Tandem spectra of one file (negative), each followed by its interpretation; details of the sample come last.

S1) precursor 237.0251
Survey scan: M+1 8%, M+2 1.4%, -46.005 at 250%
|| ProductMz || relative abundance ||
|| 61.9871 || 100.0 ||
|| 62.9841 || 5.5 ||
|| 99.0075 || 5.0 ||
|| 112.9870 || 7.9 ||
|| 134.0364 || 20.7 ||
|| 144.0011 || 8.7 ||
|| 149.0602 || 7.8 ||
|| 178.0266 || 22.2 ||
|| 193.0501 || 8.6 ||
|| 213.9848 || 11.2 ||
The ion is C7H9O9-. This ion alone may not settle the call. Some main peaks are unassigned, so the spectrum may be mixed. Eluted at 281 s. Collision energy 30.

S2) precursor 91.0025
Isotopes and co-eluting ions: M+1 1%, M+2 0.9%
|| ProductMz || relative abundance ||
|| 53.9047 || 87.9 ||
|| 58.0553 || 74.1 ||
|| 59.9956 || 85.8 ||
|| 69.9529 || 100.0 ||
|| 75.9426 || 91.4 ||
Likely inorganic or metal-containing ion. Confidence 0.65. Eluted at 271 s. Collision energy 30.

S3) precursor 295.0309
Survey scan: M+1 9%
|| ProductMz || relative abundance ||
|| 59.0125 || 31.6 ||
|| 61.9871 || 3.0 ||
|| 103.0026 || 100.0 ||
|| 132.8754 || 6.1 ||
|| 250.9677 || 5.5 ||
Ion formula probably C9H11O11-. A better scan would help confirm this. Confidence 0.75. Eluted at 286 s. Collision energy 30.
Peak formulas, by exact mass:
  59.0125 = C2H3O2-
  103.0026 = C3H3O4-

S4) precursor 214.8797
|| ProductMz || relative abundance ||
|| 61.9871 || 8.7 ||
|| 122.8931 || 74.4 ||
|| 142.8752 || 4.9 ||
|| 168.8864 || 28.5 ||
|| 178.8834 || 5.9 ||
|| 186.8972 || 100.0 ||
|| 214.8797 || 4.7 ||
Likely inorganic or metal-containing ion. Confidence 0.80. Eluted at 287 s. Collision energy 30.

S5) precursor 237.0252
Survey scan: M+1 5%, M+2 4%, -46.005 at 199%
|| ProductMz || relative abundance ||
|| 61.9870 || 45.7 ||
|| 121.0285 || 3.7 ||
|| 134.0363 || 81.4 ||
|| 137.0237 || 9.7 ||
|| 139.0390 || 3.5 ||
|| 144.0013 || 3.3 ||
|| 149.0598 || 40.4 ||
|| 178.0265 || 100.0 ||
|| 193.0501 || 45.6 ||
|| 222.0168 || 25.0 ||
The ion is C7H9O9-. This ion alone may not settle the call. Some main peaks are unassigned, so the spectrum may be mixed. Eluted at 285 s. Collision energy 30.

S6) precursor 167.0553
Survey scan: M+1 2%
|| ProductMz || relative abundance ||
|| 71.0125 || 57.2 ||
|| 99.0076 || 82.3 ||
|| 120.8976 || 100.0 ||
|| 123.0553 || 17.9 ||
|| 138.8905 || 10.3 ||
Unknown. Eluted at 276 s. Collision energy 30.

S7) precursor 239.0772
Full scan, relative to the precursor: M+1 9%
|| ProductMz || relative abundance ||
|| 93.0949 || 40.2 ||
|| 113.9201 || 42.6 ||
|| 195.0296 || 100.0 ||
Ion formula probably C8H15O8-. Some main peaks are unassigned, so the spectrum may be mixed. Eluted at 280 s. Collision energy 30.

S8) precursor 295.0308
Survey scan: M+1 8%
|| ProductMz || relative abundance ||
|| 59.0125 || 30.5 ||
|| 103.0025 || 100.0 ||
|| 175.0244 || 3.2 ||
Ion formula probably C9H11O11-. A better scan would help confirm this. Confidence 0.83. Eluted at 282 s. Collision energy 30.
Ranked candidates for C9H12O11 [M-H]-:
  O=COC1OC(OC(C(=O)O)C(=O)O)C(O)C(O)C1O (0.17)
  O=C1OC(O)(CO)C(=O)OC(O)(CO)C(=O)OC1CO (0.07)
  something else (0.76)
Peak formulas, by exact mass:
  59.0125 = C2H3O2-
  103.0025 = C3H3O4-

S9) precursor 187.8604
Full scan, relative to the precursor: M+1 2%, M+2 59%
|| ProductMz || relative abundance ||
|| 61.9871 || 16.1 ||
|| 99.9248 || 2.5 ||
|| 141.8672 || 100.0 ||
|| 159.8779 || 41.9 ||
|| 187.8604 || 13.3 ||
Likely inorganic or metal-containing ion. Confidence 0.80. Eluted at 270 s. Collision energy 30.

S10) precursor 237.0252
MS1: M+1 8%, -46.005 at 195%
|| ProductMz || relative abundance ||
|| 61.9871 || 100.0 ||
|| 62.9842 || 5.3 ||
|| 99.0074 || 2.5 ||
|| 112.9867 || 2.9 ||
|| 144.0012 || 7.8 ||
Likely inorganic or metal-containing ion. Confidence 0.80. Eluted at 278 s. Collision energy 30.

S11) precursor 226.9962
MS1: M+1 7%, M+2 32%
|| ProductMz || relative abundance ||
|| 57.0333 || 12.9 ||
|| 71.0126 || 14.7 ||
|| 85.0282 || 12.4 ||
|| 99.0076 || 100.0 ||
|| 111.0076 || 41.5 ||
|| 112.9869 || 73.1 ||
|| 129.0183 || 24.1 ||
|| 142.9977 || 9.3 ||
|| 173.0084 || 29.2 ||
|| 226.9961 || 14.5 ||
Ion C6H8ClO7-, likely [M-H]- of C6H9ClO7; structure open. Confidence 0.81. Eluted at 278 s. Collision energy 30.
Ranked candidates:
  O=C1OC(C(O)CO)C2(O)OC12O as [M+Cl]- (0.08)
  5-[(1S)-1,2-dihydroxyethyl]-4-hydroperoxyoxolane-2,3-dione, O=C1OC(C(O)CO)C(OO)C1=O as [M+Cl]- (0.07)
  5-[(1S)-1,2-dihydroxyethyl]-3,3-dihydroxyoxolane-2,4-dione, O=C1OC(C(O)CO)C(=O)C1(O)O as [M+Cl]- (0.06)
  O=C(O)C(O)C(O)C(Cl)C(O)C(=O)O as [M-H]- (in silico) (0.04)
  something else (0.75)
Peak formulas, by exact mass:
  57.0333 = C3H5O-
  71.0126 = C3H3O2-
  85.0282 = C4H5O2-
  99.0076 = C4H3O3-
  111.0076 = C5H3O3-
  112.9869 = C4HO4-
  129.0183 = C5H5O4-
  142.9977 = C5H3O5-
  173.0084 = C6H5O6-
  226.9961 = precursor

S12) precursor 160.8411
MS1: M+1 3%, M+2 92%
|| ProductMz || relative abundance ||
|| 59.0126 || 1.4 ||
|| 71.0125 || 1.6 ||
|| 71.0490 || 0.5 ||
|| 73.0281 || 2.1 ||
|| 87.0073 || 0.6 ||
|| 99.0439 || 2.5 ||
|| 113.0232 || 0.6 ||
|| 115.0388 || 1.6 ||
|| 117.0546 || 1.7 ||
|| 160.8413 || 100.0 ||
Unknown. Eluted at 275 s. Collision energy 30.

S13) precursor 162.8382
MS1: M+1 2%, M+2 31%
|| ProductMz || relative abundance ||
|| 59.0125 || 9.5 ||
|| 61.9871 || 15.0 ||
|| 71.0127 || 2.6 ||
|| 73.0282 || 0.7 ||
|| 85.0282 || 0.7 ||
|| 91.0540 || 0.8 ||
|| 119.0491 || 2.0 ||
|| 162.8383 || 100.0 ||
No annotation. Eluted at 273 s. Collision energy 30.

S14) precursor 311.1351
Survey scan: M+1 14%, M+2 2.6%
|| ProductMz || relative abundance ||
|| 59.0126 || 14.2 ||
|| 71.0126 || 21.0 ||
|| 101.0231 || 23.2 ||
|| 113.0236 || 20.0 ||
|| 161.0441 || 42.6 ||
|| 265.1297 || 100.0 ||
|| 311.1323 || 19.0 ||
The ion is C12H23O9-. Confidence 0.97. Eluted at 276 s. Collision energy 30.
Peak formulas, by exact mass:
  59.0126 = C2H3O2-
  71.0126 = C3H3O2-
  101.0231 = C4H5O3-
  113.0236 = C5H5O3-
  161.0441 = C6H9O5-
  311.1323 = precursor

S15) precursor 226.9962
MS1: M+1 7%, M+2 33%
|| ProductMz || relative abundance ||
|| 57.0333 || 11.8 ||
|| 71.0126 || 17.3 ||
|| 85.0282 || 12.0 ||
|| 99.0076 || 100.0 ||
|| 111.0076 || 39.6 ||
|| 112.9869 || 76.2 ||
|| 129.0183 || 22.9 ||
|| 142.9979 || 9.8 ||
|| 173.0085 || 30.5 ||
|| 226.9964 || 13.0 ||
Ion C6H8ClO7-, likely [M-H]- of C6H9ClO7; structure open. Confidence 0.81. Eluted at 288 s. Collision energy 30.
Ranked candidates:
  O=C1OC(C(O)CO)C2(O)OC12O as [M+Cl]- (0.08)
  5-[(1S)-1,2-dihydroxyethyl]-4-hydroperoxyoxolane-2,3-dione, O=C1OC(C(O)CO)C(OO)C1=O as [M+Cl]- (0.07)
  5-[(1S)-1,2-dihydroxyethyl]-3,3-dihydroxyoxolane-2,4-dione, O=C1OC(C(O)CO)C(=O)C1(O)O as [M+Cl]- (0.06)
  O=C(O)C(O)C(O)C(Cl)C(O)C(=O)O as [M-H]- (in silico) (0.04)
  something else (0.75)
Peak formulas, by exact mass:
  57.0333 = C3H5O-
  71.0126 = C3H3O2-
  85.0282 = C4H5O2-
  99.0076 = C4H3O3-
  111.0076 = C5H3O3-
  112.9869 = C4HO4-
  129.0183 = C5H5O4-
  142.9979 = C5H3O5-
  173.0085 = C6H5O6-
  226.9964 = precursor

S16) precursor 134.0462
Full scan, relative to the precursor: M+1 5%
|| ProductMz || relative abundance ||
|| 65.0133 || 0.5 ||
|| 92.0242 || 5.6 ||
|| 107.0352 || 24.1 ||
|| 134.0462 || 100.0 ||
Ion C5H4N5-, likely [M-H]- of C5H5N5; structure open. A better scan would help confirm this. Confidence 0.92. Eluted at 271 s. Collision energy 30.
Ranked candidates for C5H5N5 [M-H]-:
  Adenine, Nc1nc[nH]c2ncnc1-2 (0.29)
  1H-Pyrazolo[3,4-d]pyrimidin-4-amine, Nc1ncnc2[nH]ncc12 (0.06)
  something else (0.65)
Peak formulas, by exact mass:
  92.0242 = C4H2N3-
  107.0352 = C4H3N4-
  134.0462 = precursor

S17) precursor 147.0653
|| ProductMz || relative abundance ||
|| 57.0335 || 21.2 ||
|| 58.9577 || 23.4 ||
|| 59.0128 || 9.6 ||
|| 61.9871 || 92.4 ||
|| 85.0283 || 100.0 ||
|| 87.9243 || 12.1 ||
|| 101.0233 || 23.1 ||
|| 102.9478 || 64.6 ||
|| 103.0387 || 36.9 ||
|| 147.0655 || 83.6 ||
The ion is C6H11O4-. The spectrum may be mixed. Eluted at 276 s. Collision energy 30.

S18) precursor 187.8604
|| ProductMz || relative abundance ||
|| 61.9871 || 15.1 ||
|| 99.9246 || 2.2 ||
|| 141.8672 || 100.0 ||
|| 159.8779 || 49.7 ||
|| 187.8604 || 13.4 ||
Likely inorganic or metal-containing ion. Confidence 0.80. Eluted at 287 s. Collision energy 30.

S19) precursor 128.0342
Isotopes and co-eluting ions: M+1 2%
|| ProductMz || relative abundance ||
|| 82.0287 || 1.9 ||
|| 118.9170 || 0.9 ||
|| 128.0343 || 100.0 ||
Ion formula probably C5H6NO3-. A better scan would help confirm this. Confidence 0.90. Eluted at 281 s. Collision energy 30.
Peak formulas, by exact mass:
  82.0287 = C4H4NO-
  128.0343 = precursor

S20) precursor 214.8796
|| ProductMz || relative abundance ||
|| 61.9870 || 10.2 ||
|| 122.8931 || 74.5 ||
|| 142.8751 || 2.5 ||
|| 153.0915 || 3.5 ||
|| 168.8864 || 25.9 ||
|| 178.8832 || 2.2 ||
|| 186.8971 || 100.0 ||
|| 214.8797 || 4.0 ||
Likely inorganic or metal-containing ion. Confidence 0.80. Eluted at 272 s. Collision energy 30.

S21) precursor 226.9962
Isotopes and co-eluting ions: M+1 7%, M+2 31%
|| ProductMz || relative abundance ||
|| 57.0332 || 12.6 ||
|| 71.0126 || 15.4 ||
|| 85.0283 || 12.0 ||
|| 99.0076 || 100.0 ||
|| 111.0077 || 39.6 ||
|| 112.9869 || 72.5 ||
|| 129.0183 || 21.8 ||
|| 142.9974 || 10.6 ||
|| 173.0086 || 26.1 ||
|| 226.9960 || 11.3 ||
Ion C6H8ClO7-, likely [M-H]- of C6H9ClO7; structure open. Confidence 0.81. Eluted at 270 s. Collision energy 30.
Ranked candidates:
  O=C1OC(C(O)CO)C2(O)OC12O as [M+Cl]- (0.08)
  5-[(1S)-1,2-dihydroxyethyl]-4-hydroperoxyoxolane-2,3-dione, O=C1OC(C(O)CO)C(OO)C1=O as [M+Cl]- (0.07)
  5-[(1S)-1,2-dihydroxyethyl]-3,3-dihydroxyoxolane-2,4-dione, O=C1OC(C(O)CO)C(=O)C1(O)O as [M+Cl]- (0.06)
  O=C(O)C(O)C(O)C(Cl)C(O)C(=O)O as [M-H]- (in silico) (0.04)
  something else (0.75)
Peak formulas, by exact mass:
  57.0332 = C3H5O-
  71.0126 = C3H3O2-
  85.0283 = C4H5O2-
  99.0076 = C4H3O3-
  111.0077 = C5H3O3-
  112.9869 = C4HO4-
  129.0183 = C5H5O4-
  142.9974 = C5H3O5-
  173.0086 = C6H5O6-
  226.9960 = precursor

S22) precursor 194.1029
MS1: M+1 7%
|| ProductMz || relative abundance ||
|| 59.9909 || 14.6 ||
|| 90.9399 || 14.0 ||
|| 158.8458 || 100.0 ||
Ion formula probably C7H16NO5-. Eluted at 286 s. Collision energy 30.

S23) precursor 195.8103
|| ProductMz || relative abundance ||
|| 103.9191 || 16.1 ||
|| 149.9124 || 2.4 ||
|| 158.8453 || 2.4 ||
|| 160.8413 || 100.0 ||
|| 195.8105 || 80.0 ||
Likely inorganic or metal-containing ion. Confidence 0.80. Eluted at 272 s. Collision energy 30.

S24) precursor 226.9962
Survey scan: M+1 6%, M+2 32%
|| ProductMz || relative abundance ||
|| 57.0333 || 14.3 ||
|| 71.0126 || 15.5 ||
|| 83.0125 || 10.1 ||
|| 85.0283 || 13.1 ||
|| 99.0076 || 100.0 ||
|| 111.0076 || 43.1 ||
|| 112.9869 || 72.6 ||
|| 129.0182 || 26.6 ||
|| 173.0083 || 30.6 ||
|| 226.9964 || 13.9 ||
Ion C6H8ClO7-, likely [M-H]- of C6H9ClO7; structure open. Confidence 0.81. Eluted at 274 s. Collision energy 30.
Ranked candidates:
  O=C1OC(C(O)CO)C2(O)OC12O as [M+Cl]- (0.08)
  5-[(1S)-1,2-dihydroxyethyl]-4-hydroperoxyoxolane-2,3-dione, O=C1OC(C(O)CO)C(OO)C1=O as [M+Cl]- (0.07)
  5-[(1S)-1,2-dihydroxyethyl]-3,3-dihydroxyoxolane-2,4-dione, O=C1OC(C(O)CO)C(=O)C1(O)O as [M+Cl]- (0.06)
  O=C(O)C(O)C(O)C(Cl)C(O)C(=O)O as [M-H]- (in silico) (0.04)
  something else (0.75)
Peak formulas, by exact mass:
  57.0333 = C3H5O-
  71.0126 = C3H3O2-
  83.0125 = C4H3O2-
  85.0283 = C4H5O2-
  99.0076 = C4H3O3-
  111.0076 = C5H3O3-
  112.9869 = C4HO4-
  129.0182 = C5H5O4-
  173.0083 = C6H5O6-
  226.9964 = precursor

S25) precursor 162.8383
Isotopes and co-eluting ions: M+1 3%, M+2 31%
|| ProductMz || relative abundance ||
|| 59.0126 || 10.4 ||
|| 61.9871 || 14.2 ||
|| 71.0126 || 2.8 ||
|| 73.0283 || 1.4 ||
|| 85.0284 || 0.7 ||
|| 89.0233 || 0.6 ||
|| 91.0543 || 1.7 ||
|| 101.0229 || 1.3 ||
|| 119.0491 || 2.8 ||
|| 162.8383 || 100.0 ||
Not annotated. Eluted at 269 s. Collision energy 30.

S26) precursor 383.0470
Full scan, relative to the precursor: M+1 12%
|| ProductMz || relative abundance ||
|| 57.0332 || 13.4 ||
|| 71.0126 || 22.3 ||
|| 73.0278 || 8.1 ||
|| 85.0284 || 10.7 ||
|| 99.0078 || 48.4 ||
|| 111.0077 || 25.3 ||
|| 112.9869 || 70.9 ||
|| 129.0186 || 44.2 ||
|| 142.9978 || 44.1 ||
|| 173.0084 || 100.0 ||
Ion formula probably C12H15O14-. Confidence 0.82. Eluted at 282 s. Collision energy 30.
Ranked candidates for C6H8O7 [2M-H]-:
  5-[(1S)-1,2-dihydroxyethyl]-3,4,5-trihydroxyfuran-2-one, O=C1OC(O)(C(O)CO)C(O)=C1O (0.19)
  5-[(1S)-1,2-dihydroxyethyl]-3,3-dihydroxyoxolane-2,4-dione, O=C1OC(C(O)CO)C(=O)C1(O)O (0.15)
  1-(hydroxymethyl)ethane-1,1,2-tricarboxylic acid, O=C(O)CC(CO)(C(=O)O)C(=O)O (0.05)
  something else (0.61)
Peak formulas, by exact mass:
  57.0332 = C3H5O-
  71.0126 = C3H3O2-
  73.0278 = C3H5O2-
  85.0284 = C4H5O2-
  99.0078 = C4H3O3-
  111.0077 = C5H3O3-
  112.9869 = C4HO4-
  129.0186 = C5H5O4-
  142.9978 = C5H3O5-
  173.0084 = C6H5O6-

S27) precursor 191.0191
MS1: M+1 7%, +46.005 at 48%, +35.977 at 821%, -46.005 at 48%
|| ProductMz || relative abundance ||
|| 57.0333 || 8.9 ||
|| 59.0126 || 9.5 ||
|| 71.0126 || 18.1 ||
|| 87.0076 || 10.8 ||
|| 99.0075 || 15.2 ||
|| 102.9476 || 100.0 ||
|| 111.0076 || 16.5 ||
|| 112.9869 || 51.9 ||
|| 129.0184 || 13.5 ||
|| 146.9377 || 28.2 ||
The ion is C6H7O7-. Some main peaks are unassigned, so the spectrum may be mixed. Eluted at 272 s. Collision energy 30.

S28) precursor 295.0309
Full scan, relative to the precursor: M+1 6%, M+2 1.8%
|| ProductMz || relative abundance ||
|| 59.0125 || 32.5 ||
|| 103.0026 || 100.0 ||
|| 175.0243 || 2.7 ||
Ion formula probably C9H11O11-. A better scan would help confirm this. Confidence 0.83. Eluted at 279 s. Collision energy 30.
Ranked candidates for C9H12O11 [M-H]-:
  O=COC1OC(OC(C(=O)O)C(=O)O)C(O)C(O)C1O (0.17)
  O=C1OC(O)(CO)C(=O)OC(O)(CO)C(=O)OC1CO (0.07)
  something else (0.76)
Peak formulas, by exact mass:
  59.0125 = C2H3O2-
  103.0026 = C3H3O4-

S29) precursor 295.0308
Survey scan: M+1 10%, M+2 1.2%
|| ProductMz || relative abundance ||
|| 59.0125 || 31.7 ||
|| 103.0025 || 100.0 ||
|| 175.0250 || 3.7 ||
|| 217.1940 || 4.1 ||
Ion formula probably C9H11O11-. A better scan would help confirm this. Confidence 0.83. Eluted at 275 s. Collision energy 30.
Ranked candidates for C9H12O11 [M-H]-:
  O=COC1OC(OC(C(=O)O)C(=O)O)C(O)C(O)C1O (0.17)
  O=C1OC(O)(CO)C(=O)OC(O)(CO)C(=O)OC1CO (0.07)
  something else (0.76)
Peak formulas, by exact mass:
  59.0125 = C2H3O2-
  103.0025 = C3H3O4-

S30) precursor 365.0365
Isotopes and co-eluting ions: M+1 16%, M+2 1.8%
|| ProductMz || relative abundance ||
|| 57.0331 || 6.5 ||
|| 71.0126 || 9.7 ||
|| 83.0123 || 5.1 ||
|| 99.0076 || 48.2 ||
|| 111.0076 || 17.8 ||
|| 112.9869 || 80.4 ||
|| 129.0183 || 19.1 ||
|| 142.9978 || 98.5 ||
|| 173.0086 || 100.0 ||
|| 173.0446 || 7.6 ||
Ion formula probably C12H13O13-. This ion alone may not settle the call. Confidence 0.89. Eluted at 289 s. Collision energy 30.
Peak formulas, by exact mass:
  57.0331 = C3H5O-
  71.0126 = C3H3O2-
  83.0123 = C4H3O2-
  99.0076 = C4H3O3-
  111.0076 = C5H3O3-
  112.9869 = C4HO4-
  129.0183 = C5H5O4-
  142.9978 = C5H3O5-
  173.0086 = C6H5O6-
  173.0446 = C7H9O5-

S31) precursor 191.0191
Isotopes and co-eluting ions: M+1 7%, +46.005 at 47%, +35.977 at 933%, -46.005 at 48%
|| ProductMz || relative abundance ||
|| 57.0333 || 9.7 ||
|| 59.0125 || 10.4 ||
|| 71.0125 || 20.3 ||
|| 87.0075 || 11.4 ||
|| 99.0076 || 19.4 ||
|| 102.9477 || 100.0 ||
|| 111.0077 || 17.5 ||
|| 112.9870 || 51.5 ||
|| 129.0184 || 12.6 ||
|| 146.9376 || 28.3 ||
The ion is C6H7O7-. Confidence 1.00. Eluted at 276 s. Collision energy 30.
Peak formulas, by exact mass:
  57.0333 = C3H5O-
  59.0125 = C2H3O2-
  71.0125 = C3H3O2-
  87.0075 = C3H3O3-
  99.0076 = C4H3O3-
  111.0077 = C5H3O3-
  112.9870 = C4HO4-
  129.0184 = C5H5O4-

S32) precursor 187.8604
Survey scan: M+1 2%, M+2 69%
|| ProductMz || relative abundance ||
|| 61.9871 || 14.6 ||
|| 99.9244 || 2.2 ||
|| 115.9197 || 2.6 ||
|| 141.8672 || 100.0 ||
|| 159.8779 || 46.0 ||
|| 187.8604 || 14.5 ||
Likely inorganic or metal-containing ion. Confidence 0.80. Eluted at 277 s. Collision energy 30.

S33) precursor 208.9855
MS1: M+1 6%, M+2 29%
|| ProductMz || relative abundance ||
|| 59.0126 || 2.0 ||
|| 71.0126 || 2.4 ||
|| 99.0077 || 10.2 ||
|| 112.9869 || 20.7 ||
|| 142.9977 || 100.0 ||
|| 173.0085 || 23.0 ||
[M+Cl]- of C6H6O6; best candidate, uncertain: Dehydroascorbic acid, O=C1OC(C(O)CO)C(=O)C1=O. Confidence 0.53. Eluted at 282 s. Collision energy 30.
Ranked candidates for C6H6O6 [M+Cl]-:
  Dehydroascorbic acid, O=C1OC(C(O)CO)C(=O)C1=O (0.53)
  something else (0.47)
Peak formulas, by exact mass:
  99.0077 = C4H3O3-
  112.9869 = C4HO4-
  142.9977 = C5H3O5-
  173.0085 = C6H5O6-

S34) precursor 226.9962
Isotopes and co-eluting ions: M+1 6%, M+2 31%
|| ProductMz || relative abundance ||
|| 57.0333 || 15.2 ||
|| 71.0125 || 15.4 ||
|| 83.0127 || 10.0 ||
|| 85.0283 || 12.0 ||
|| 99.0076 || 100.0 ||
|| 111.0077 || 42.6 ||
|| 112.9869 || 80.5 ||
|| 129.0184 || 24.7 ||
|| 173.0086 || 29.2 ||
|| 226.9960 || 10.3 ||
Ion C6H8ClO7-, likely [M-H]- of C6H9ClO7; structure open. Confidence 0.81. Eluted at 285 s. Collision energy 30.
Ranked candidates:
  O=C1OC(C(O)CO)C2(O)OC12O as [M+Cl]- (0.08)
  5-[(1S)-1,2-dihydroxyethyl]-4-hydroperoxyoxolane-2,3-dione, O=C1OC(C(O)CO)C(OO)C1=O as [M+Cl]- (0.07)
  5-[(1S)-1,2-dihydroxyethyl]-3,3-dihydroxyoxolane-2,4-dione, O=C1OC(C(O)CO)C(=O)C1(O)O as [M+Cl]- (0.06)
  O=C(O)C(O)C(O)C(Cl)C(O)C(=O)O as [M-H]- (in silico) (0.04)
  something else (0.75)
Peak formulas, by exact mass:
  57.0333 = C3H5O-
  71.0125 = C3H3O2-
  83.0127 = C4H3O2-
  85.0283 = C4H5O2-
  99.0076 = C4H3O3-
  111.0077 = C5H3O3-
  112.9869 = C4HO4-
  129.0184 = C5H5O4-
  173.0086 = C6H5O6-
  226.9960 = precursor

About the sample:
Organism or sample type: Arabidopsis thaliana
MS platform: Thermo Q Exactive HF hybrid Orbitrap
Sample: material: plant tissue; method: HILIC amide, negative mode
Dataset: Arabidopsis Nit1 knockout metabolomics
Accession: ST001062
